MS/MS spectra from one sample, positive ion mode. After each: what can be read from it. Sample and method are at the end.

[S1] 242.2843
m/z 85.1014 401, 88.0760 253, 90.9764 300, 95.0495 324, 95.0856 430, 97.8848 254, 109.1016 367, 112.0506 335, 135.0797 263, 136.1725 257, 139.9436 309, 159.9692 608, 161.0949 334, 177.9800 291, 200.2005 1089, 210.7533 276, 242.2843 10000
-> Composition C16H36N+; not identified further. tR 8.7 min.

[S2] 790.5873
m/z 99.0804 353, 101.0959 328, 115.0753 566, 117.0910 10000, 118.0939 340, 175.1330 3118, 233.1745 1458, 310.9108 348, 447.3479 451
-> Tentatively CC(O)COC(C)COC(C)COC(C)COC(C)COC(C)COC(C)COC(C)COC(C)COC(C)COC(C)COC(C)COC(C)CO or a related isomer (C39H80O14, [M+NH4]+). Class: Organooxygen compounds. Confidence 0.52. tR 8.7 min.
Assigned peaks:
- 115.0753 = C6H11O2+
- 117.0910 = C6H13O2+
- 175.1330 = C9H19O3+
- 233.1745 = C12H25O4+
Structure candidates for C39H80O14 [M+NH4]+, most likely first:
- 44% CC(O)COC(C)COC(C)COC(C)COC(C)COC(C)COC(C)COC(C)COC(C)COC(C)COC(C)COC(C)COC(C)CO
- 56% not listed

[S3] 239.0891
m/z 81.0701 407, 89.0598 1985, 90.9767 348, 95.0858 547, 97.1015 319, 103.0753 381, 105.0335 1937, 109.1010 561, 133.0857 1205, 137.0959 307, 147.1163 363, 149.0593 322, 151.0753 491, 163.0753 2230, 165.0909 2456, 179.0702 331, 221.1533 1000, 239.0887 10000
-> Ion C10H16NaO5+, likely [M+Na]+ of C10H16O5; structure open. Another ion of the same compound would help confirm this. Confidence 0.77. tR 8.8 min.
Assigned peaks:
- 81.0701 = C6H9+
- 89.0598 = C4H9O2+
- 95.0858 = C7H11+
- 97.1015 = C7H13+
- 103.0753 = C5H11O2+
- 105.0335 = C7H5O+
- 109.1010 = C8H13+
- 133.0857 = C6H13O3+
- 137.0959 = C9H13O+
- 149.0593 = C9H9O2+ (loss of CH7NaO3)
- 151.0753 = C9H11O2+ (loss of CH5NaO3)
- 163.0753 = C10H11O2+ (loss of H5NaO3)
- 165.0909 = C10H13O2+ (loss of H3NaO3)
- 179.0702 = C10H11O3+ (loss of H5NaO2)
- 239.0887 = precursor

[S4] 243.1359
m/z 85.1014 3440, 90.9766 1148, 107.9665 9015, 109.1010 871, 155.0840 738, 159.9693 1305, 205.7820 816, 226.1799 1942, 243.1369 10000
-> Small ions: 109.1010 C8H13+, 85.1014 C6H13+. tR 8.8 min.

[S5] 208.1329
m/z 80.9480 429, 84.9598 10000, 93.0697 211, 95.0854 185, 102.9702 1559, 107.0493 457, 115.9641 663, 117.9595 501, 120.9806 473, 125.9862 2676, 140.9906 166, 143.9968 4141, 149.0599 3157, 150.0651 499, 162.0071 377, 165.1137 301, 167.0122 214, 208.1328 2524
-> Best ion formula, uncertain: C12H18NO2+. Some main peaks are unassigned, so the spectrum may be mixed. tR 8.8 min.

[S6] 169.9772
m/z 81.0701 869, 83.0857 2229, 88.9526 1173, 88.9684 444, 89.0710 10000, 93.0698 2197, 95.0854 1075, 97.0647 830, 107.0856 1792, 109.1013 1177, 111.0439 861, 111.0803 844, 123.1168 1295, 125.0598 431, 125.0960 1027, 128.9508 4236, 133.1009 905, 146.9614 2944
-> Unknown. tR 8.8 min.

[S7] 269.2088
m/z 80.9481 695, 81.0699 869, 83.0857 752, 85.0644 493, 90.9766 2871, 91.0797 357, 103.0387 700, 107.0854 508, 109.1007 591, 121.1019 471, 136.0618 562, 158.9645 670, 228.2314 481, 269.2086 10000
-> Reads as inorganic or metal-containing ion. A better scan would help confirm this. Confidence 0.78. tR 8.8 min.

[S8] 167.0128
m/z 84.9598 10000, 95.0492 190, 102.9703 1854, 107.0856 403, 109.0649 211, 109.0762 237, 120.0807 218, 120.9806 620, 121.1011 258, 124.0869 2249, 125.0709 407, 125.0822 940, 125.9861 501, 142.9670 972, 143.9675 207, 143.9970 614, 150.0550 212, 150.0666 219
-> Probably not a sample metabolite as such: calcium adduct ion, CaC5H7N2O2+. Confidence 0.86. tR 8.8 min.

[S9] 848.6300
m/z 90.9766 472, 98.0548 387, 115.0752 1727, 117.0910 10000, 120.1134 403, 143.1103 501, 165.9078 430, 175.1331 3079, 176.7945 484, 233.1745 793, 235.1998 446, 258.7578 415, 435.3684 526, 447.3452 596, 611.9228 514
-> Tentatively CC(O)COC(C)COC(C)COC(C)COC(C)COC(C)COC(C)COC(C)COC(C)COC(C)COC(C)COC(C)COC(C)COC(C)CO or a related isomer (C42H86O15, [M+NH4]+). Class: Organooxygen compounds. Confidence 0.52. tR 8.9 min.
Assigned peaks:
- 115.0752 = C6H11O2+
- 117.0910 = C6H13O2+
- 175.1331 = C9H19O3+
- 233.1745 = C12H25O4+
- 435.3684 = C24H51O6+
- 447.3452 = C28H47O4+
Structure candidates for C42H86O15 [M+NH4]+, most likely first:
- 44% CC(O)COC(C)COC(C)COC(C)COC(C)COC(C)COC(C)COC(C)COC(C)COC(C)COC(C)COC(C)COC(C)COC(C)CO
- 56% not listed

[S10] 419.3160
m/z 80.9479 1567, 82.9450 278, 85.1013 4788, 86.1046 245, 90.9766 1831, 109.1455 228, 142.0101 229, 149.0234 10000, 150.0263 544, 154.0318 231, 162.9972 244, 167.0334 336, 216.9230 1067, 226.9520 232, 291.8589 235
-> Ion C26H43O4+, likely [M+H]+ of C26H42O4; structure open. Class: Benzene and substituted derivatives. A better scan would help confirm this. Confidence 0.85. tR 8.9 min.
Assigned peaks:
- 85.1013 = C6H13+
- 149.0234 = C8H5O3+
Structure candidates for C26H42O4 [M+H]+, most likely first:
- 30% Diisononyl phthalate, CC(C)CCCCCCOC(=O)c1ccccc1C(=O)OCCCCCCC(C)C
- 6% Bis(3,5,5-trimethylhexyl) phthalate, CC(CCOC(=O)c1ccccc1C(=O)OCCC(C)CC(C)(C)C)CC(C)(C)C
- 6% Dinonyl phthalate, CCCCCCCCCOC(=O)c1ccccc1C(=O)OCCCCCCCCC
- 4% Octyl decyl phthalate, CCCCCCCCCCOC(=O)c1ccccc1C(=O)OCCCCCCCC
- 54% not listed

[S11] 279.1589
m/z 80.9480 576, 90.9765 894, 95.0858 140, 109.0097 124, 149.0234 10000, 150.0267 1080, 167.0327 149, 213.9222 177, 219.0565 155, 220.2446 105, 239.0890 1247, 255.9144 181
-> Ion C16H23O4+, likely [M+H]+ of C16H22O4; structure open. A better scan would help confirm this. Confidence 0.81. tR 8.9 min.
Assigned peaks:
- 149.0234 = C8H5O3+
Structure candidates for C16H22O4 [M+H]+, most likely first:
- 16% Octyl hydrogen phthalate, CCCCCCCCOC(=O)c1ccccc1C(=O)O
- 5% Dibutyl phthalate, CCCCOC(=O)c1ccccc1C(=O)OCCCC
- 4% Diisobutyl phthalate, CC(C)COC(=O)c1ccccc1C(=O)OCC(C)C
- 75% not listed

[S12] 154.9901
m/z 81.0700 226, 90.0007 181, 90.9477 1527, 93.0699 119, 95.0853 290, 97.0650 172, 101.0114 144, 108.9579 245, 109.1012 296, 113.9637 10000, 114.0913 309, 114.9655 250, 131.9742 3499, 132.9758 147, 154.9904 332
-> Probably not a sample metabolite as such: iron adduct ion, FeC4H7N2O+. Confidence 0.92. tR 8.9 min.

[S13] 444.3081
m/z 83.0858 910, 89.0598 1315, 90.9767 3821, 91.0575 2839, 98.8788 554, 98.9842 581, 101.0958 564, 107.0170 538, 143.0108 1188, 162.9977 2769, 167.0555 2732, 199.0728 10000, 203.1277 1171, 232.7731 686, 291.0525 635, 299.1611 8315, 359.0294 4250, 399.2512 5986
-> Ion C20H47NO7P+, likely [M+NH4]+ of C20H43O7P; structure open. Confidence 0.77. tR 8.9 min.
Assigned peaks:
- 83.0858 = C6H11+
- 89.0598 = C4H9O2+
- 98.9842 = H4O4P+
- 101.0958 = C6H13O+
- 143.0108 = C2H8O5P+
- 199.0728 = C6H16O5P+
- 203.1277 = C10H19O4+
- 299.1611 = C12H28O6P+
- 399.2512 = C18H40O7P+ (loss of C2H7N)
Structure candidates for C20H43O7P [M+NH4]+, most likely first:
- 10% CCCCCCOCCOP(=O)(OCCOCCCC)OCCOCCCC (in silico)
- 90% not listed

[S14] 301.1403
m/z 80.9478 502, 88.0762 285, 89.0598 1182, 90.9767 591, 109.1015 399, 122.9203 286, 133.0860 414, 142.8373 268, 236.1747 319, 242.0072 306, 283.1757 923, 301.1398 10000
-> Best ion formula, uncertain: C16H22NaO4+. A better scan would help confirm this. tR 9.0 min.

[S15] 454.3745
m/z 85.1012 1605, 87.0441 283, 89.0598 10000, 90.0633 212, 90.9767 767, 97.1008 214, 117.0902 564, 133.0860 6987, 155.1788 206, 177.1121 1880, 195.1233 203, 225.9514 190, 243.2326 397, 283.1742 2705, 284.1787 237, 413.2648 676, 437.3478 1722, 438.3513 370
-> Tentatively CCCCCCCCCCCOCCOCCOCCOCCOCCOCCO or a related isomer (C23H48O7, [M+NH4]+). Class: Organooxygen compounds. Confidence 0.52. tR 9.0 min.
Assigned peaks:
- 85.1012 = C6H13+
- 89.0598 = C4H9O2+
- 117.0902 = C6H13O2+
- 133.0860 = C6H13O3+
- 177.1121 = C8H17O4+
- 283.1742 = C12H27O7+
- 437.3478 = C23H49O7+ (loss of NH3)
Structure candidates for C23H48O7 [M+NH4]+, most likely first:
- 39% CCCCCCCCCCCOCCOCCOCCOCCOCCOCCO
- 61% not listed

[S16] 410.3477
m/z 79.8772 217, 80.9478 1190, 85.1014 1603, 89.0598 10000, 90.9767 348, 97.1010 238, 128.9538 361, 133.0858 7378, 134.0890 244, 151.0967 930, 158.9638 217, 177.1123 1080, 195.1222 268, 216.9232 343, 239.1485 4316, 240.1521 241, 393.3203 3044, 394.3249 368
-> Tentatively 2-[2-[2-[2-(2-undecoxyethoxy)ethoxy]ethoxy]ethoxy]ethanol, CCCCCCCCCCCOCCOCCOCCOCCOCCO or a related isomer (C21H44O6, [M+NH4]+). Class: Organooxygen compounds. Confidence 0.52. tR 9.0 min.
Assigned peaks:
- 85.1014 = C6H13+
- 151.0967 = C6H15O4+
- 239.1485 = C10H23O6+
- 393.3203 = C21H45O6+ (loss of NH3)
Structure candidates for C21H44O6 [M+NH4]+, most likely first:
- 39% 2-[2-[2-[2-(2-undecoxyethoxy)ethoxy]ethoxy]ethoxy]ethanol, CCCCCCCCCCCOCCOCCOCCOCCOCCO
- 5% CC(C)CCCCCCCCOCCOCCOCCOCCOCCO
- 56% not listed

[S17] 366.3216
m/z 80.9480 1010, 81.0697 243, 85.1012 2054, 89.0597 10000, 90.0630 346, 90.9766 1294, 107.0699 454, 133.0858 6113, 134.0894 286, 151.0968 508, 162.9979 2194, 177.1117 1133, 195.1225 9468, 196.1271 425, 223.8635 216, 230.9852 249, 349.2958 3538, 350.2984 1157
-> Tentatively 2-[2-[2-(2-undecoxyethoxy)ethoxy]ethoxy]ethanol, CCCCCCCCCCCOCCOCCOCCOCCO or a related isomer (C19H40O5, [M+NH4]+). Class: Organooxygen compounds. Confidence 0.51. tR 9.0 min.
Assigned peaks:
- 85.1012 = C6H13+
- 107.0699 = C4H11O3+
- 151.0968 = C6H15O4+
- 195.1225 = C8H19O5+
- 349.2958 = C19H41O5+ (loss of NH3)
Structure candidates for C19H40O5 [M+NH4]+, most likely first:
- 31% 2-[2-[2-(2-undecoxyethoxy)ethoxy]ethoxy]ethanol, CCCCCCCCCCCOCCOCCOCCOCCO
- 69% not listed

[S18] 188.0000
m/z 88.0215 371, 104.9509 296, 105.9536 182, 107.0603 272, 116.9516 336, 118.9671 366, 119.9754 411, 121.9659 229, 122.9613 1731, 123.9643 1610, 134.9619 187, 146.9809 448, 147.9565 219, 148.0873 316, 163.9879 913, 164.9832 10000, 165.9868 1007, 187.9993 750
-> Reads as inorganic or metal-containing ion. Confidence 0.80. tR 9.0 min.

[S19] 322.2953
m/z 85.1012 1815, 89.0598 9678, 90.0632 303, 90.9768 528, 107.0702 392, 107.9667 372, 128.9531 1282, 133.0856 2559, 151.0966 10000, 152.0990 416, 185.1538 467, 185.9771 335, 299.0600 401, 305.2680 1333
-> Tentatively 2-[2-(2-undecoxyethoxy)ethoxy]ethanol, CCCCCCCCCCCOCCOCCOCCO or a related isomer (C17H36O4, [M+NH4]+). Class: Organooxygen compounds. Confidence 0.53. tR 9.0 min.
Assigned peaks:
- 85.1012 = C6H13+
- 151.0966 = C6H15O4+
- 305.2680 = C17H37O4+ (loss of NH3)
Structure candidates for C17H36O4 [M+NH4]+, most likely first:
- 40% 2-[2-(2-undecoxyethoxy)ethoxy]ethanol, CCCCCCCCCCCOCCOCCOCCO
- 7% 2-[2-[2-(9-methyldecoxy)ethoxy]ethoxy]ethanol, CC(C)CCCCCCCCOCCOCCOCCO
- 53% not listed

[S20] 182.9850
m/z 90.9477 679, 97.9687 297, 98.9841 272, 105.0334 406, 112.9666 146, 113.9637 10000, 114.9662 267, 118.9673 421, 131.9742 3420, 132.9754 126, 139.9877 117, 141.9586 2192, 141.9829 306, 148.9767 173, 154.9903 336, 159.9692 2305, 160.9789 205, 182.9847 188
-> Reads as inorganic or metal-containing ion. Confidence 0.80. tR 9.0 min.

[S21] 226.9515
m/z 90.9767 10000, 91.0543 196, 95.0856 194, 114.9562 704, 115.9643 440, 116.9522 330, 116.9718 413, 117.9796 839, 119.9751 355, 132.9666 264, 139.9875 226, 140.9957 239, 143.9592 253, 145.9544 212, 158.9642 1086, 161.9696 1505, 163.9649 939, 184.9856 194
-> Reads as inorganic or metal-containing ion. Confidence 0.80. tR 9.1 min.

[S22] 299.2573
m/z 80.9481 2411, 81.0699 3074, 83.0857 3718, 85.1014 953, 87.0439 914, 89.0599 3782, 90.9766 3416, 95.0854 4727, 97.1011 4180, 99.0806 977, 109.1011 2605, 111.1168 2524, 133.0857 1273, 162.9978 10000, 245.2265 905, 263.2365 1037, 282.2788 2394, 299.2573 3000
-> Best ion formula, uncertain: C18H35O3+. Confidence 0.77. tR 9.1 min.
Assigned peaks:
- 81.0699 = C6H9+
- 83.0857 = C6H11+
- 85.1014 = C6H13+
- 87.0439 = C4H7O2+
- 95.0854 = C7H11+
- 97.1011 = C7H13+
- 99.0806 = C6H11O+
- 109.1011 = C8H13+
- 111.1168 = C8H15+
- 245.2265 = C18H29+ (loss of 3 H2O)
- 263.2365 = C18H31O+ (loss of 2 H2O)
- 299.2573 = precursor

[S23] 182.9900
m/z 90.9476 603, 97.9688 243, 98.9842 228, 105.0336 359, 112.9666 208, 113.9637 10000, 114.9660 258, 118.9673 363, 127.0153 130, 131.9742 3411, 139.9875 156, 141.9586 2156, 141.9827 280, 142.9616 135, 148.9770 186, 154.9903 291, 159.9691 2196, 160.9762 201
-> Reads as inorganic or metal-containing ion. Confidence 0.80. tR 9.1 min.

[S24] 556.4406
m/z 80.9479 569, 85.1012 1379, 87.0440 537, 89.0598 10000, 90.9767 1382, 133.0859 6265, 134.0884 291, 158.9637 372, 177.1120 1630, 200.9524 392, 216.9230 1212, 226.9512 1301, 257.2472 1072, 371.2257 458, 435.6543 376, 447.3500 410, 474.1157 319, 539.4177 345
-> Tentatively Octaethylene glycol monododecyl ether, CCCCCCCCCCCCOCCOCCOCCOCCOCCOCCOCCOCCO or a related isomer (C28H58O9, [M+NH4]+). Class: Organooxygen compounds. Confidence 0.52. tR 9.1 min.
Assigned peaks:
- 85.1012 = C6H13+
- 87.0440 = C4H7O2+
- 89.0598 = C4H9O2+
- 133.0859 = C6H13O3+
- 177.1120 = C8H17O4+
- 257.2472 = C16H33O2+
- 371.2257 = C16H35O9+
Structure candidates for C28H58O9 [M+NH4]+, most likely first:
- 41% Octaethylene glycol monododecyl ether, CCCCCCCCCCCCOCCOCCOCCOCCOCCOCCOCCOCCO
- 59% not listed

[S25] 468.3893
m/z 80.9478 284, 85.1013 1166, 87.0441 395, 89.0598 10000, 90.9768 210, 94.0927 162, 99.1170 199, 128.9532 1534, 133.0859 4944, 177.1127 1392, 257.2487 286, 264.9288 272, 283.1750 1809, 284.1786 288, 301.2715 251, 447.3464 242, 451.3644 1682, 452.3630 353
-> Ion C24H54NO7+, likely [M+NH4]+ of C24H50O7; structure open. Class: Organooxygen compounds. Confidence 0.81. tR 9.2 min.
Assigned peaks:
- 85.1013 = C6H13+
- 283.1750 = C12H27O7+
- 451.3644 = C24H51O7+ (loss of NH3)
Structure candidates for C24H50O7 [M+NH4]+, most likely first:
- 20% Hexaethylene glycol monododecyl ether, CCCCCCCCCCCCOCCOCCOCCOCCOCCOCCO
- 5% CCCCCCCCCCC(C)OCCOCCOCCOCCOCCOCCO (in silico)
- 75% not listed

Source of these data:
Mass spectrometer: Q Exactive
Run type: blank
Dataset: ONR RatStudy
Accession: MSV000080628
